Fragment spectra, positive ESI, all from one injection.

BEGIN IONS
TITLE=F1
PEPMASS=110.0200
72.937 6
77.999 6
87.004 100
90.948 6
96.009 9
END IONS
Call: Reads as magnesium adduct ion (MgC2H4N3O+). (p = 0.92). Observed at 790 s.

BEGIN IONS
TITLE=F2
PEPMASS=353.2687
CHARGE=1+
79.054 29 C6H7+
81.070 79 C6H9+
93.070 47 C7H9+
95.086 68 C7H11+
107.086 35 C8H11+
109.101 45 C8H13+
121.101 34 C9H13+
135.117 29 C10H15+
261.221 100 C18H29O+ (C3H8O3 lost)
353.268 27 C21H37O4+ precursor
END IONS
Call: Tentatively the lipid MG 18:3 (C21H36O4, [M+H]+). (p = 0.57). Observed at 776 s.

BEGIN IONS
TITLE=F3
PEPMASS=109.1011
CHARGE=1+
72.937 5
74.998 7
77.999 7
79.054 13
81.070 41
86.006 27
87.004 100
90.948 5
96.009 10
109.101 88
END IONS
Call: Composition C8H13+; not identified further. May be an in-source fragment. Observed at 771 s.

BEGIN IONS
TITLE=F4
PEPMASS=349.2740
81.070 26 C6H9+
85.065 29 C5H9O+
87.081 32 C5H11O+
93.070 24 C7H9+
95.086 24 C7H11+
105.070 23 C8H9+
119.086 28 C9H11+
123.080 39 C8H11O+
179.143 73 C12H19O+ (C10H18O2 lost)
349.273 100 C22H37O3+ precursor
END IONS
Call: Tentatively the lipid FA 20:4;O ethyl ester (C22H36O3, [M+H]+). (p = 0.56). Observed at 783 s.

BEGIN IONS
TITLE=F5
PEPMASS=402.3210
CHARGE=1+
71.086 76 C5H11+
93.070 31 C7H9+
95.085 67 C7H11+
99.080 74 C6H11O+
109.101 38 C8H13+
151.112 58 C10H15O+
155.107 35 C9H15O2+
275.200 43
293.210 100
321.242 59 C20H33O3+ (C2H11NO2 lost)
END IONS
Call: Best ion formula, uncertain: C22H44NO5+. (p = 0.54). Observed at 767 s.

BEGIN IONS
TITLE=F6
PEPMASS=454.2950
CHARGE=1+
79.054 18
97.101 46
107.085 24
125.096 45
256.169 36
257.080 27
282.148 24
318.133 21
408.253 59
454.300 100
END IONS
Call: Losses from the precursor: C2H6O to 408.253. Candidate ion formulas, none certain: C28H40NO4+ 0.72. If right, neutral C28H39NO4, [M+H]+. Under C28H40NO4+: fragment formulas: 408.253 C26H34NO3+, 282.148 C18H20NO2+, 257.080 C15H13O4+, 256.169 C17H22NO+, 125.096 C8H13O+, 107.085 C8H11+, 97.101 C7H13+, 79.054 C6H7+. Observed at 778 s.

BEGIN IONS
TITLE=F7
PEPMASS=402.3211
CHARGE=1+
81.070 66 C6H9+
95.086 56 C7H11+
109.101 42 C8H13+
123.117 28 C9H15+
163.112 20 C11H15O+
247.206 23
275.200 100
293.247 58 C19H33O2+ (C3H11NO3 lost)
321.242 43 C20H33O3+ (C2H11NO2 lost)
361.235 65
END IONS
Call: Likely formula C22H40O5 ([M+NH4]+, ion C22H44NO5+). (p = 0.74). Observed at 789 s.

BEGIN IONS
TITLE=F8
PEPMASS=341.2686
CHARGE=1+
79.054 36 C6H7+
81.070 67 C6H9+
93.070 54 C7H9+
95.085 59 C7H11+
107.085 36 C8H11+
109.101 57 C8H13+
119.086 27 C9H11+
121.101 31 C9H13+
277.216 100 C18H29O2+ (C2H8O2 lost)
295.226 55 C18H31O3+ (C2H6O lost)
END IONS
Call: Tentatively the lipid FA 18:2;O2 ethyl ester (C20H36O4, [M+H]+). (p = 0.52). Observed at 775 s.

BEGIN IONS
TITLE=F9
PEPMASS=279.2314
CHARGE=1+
71.086 56 C5H11+
81.070 100 C6H9+ (C12H22O2 lost)
93.070 24 C7H9+ (C11H22O2 lost)
95.085 82 C7H11+ (C11H20O2 lost)
99.080 60 C6H11O+ (C12H20O lost)
109.101 32 C8H13+ (C10H18O2 lost)
147.117 52 C11H15+ (C7H16O2 lost)
165.127 29 C11H17O+ (C7H14O lost)
261.221 22 C18H29O+ (H2O lost)
279.231 76 C18H31O2+ precursor
END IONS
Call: Composition C18H31O2+; not identified further. Class: Fatty Acyls. (p = 1.00). Observed at 773 s.

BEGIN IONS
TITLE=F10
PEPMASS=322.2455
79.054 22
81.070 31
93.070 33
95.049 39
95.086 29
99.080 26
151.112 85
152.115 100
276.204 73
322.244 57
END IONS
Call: Composition C20H33O3+; not identified further. The selected precursor is its M+1 isotope peak. (p = 0.96). Observed at 769 s.

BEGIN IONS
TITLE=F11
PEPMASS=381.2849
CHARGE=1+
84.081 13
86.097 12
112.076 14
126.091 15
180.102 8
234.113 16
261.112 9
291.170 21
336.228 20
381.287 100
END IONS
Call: Losses from the precursor: C2H7N to 336.228. By mass alone: 126.091 C7H12NO+, 112.076 C6H10NO+, 86.097 C5H12N+, 84.081 C5H10N+. Often a marker: 86.097 (leucine or isoleucine immonium), 84.081 (lysine or pipecolate immonium); isomers are possible. Observed at 792 s.

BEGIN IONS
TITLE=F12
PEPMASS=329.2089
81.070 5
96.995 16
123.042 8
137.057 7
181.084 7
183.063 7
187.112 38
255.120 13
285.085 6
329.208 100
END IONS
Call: By mass alone: 81.070 C6H9+. Observed at 786 s.

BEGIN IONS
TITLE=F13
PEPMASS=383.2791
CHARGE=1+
81.070 18 C6H9+
95.086 18 C7H11+
97.101 22 C7H13+
109.101 51 C8H13+
119.086 21 C9H11+
125.096 29 C8H13O+
137.096 20 C9H13O+
291.196 22
337.237 100 C20H33O4+ (C2H6O lost)
383.281 18 C22H39O5+ precursor
END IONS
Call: Best ion formula, uncertain: C22H39O5+. (p = 0.50). Observed at 777 s.

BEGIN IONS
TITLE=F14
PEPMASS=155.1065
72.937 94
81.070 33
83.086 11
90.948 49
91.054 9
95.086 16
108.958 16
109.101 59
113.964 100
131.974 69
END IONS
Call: Likely formula C9H14O2 ([M+H]+, ion C9H15O2+). Much of the strong signal is not assigned to this ion. Observed at 770 s.

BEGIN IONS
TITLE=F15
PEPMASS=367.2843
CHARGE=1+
81.070 87 C6H9+
93.070 25 C7H9+
95.086 77 C7H11+
105.070 25 C8H9+
109.101 63 C8H13+
123.117 31 C9H15+
163.112 29 C11H15O+
257.190 23
275.200 100
293.247 27 C19H33O2+ (C3H6O2 lost)
END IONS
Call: Likely formula C22H38O4 ([M+H]+, ion C22H39O4+). (p = 0.73). Observed at 789 s.

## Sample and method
Organism or sample type: Solanum lycopersicum
Mass spectrometer: Q Exactive
Sample: method: Scherzo column, positive ESI, Q Exactive; material: Roots; extract: methanol-water (1:1)
Dataset: Tomato Endophyte Positive Mode
